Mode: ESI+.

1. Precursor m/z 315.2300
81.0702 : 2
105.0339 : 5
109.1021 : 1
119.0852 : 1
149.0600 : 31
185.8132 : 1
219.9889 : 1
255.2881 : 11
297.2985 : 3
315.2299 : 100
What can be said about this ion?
Ion formula C19H32NaO2+; adduct and structure open. This ion alone may not settle the call. Elutes at 5.8 min.

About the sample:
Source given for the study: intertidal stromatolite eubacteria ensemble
MS platform: Q Exactive
Study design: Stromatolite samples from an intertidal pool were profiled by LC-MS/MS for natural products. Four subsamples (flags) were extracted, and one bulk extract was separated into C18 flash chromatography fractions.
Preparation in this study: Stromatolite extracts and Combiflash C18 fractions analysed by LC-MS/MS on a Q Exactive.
Setting: intertidal pool
Study: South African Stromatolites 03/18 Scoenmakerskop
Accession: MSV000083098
